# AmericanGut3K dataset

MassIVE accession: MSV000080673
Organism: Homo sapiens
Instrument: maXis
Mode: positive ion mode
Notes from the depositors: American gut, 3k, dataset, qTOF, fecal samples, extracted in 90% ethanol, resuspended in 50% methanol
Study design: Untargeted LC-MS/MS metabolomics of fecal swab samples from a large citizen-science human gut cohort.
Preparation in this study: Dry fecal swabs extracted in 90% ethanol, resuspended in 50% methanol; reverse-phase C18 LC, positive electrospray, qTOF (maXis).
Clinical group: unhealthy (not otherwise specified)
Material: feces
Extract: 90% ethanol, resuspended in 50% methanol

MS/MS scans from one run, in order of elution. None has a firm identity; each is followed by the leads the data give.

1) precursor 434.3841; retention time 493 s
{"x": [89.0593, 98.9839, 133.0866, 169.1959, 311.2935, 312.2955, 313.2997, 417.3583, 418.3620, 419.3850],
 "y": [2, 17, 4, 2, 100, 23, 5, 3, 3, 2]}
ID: The ion is C24H52NO5+. Some main peaks are unassigned, so the spectrum may be mixed.

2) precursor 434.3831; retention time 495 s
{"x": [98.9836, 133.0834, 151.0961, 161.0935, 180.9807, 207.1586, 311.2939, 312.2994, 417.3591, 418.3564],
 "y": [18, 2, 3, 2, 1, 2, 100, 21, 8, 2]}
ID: The ion is C24H52NO5+. Some main peaks are unassigned, so the spectrum may be mixed.

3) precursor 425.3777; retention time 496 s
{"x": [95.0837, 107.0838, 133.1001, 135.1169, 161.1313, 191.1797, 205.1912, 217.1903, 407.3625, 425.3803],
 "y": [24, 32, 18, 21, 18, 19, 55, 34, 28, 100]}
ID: Small ions: 161.1313 C12H17+, 135.1169 C10H15+, 133.1001 C10H13+. No confident formula. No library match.

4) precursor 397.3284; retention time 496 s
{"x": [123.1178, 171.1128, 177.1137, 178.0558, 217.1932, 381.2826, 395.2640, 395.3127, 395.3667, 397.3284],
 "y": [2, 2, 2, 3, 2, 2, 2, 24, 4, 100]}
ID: Best ion formula, uncertain: C24H45O4+.

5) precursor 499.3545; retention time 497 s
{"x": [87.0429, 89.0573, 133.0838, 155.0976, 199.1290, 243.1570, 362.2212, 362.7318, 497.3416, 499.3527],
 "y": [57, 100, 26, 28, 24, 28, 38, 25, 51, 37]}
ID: Small ions: 87.0429 C4H7O2+. No confident formula. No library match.

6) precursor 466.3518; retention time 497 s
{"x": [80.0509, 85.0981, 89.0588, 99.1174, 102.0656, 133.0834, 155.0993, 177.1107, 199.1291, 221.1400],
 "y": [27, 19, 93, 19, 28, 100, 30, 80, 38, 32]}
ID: Best ion formula, uncertain: C27H48NO5+. This scan alone may not settle the call.

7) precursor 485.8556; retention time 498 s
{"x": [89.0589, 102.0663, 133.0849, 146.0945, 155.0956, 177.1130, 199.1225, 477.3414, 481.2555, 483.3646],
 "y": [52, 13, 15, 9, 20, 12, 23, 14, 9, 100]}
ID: Small ions: 89.0589 C4H9O2+. Commonly read as 89.0589 (polyethylene glycol unit), though other structures fit. No confident formula. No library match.

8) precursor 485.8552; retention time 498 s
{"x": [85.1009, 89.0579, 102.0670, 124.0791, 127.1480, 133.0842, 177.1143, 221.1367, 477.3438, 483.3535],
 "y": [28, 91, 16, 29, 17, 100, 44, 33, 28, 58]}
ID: Small ions: 127.1480 C9H19+, 85.1009 C6H13+. No confident formula. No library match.
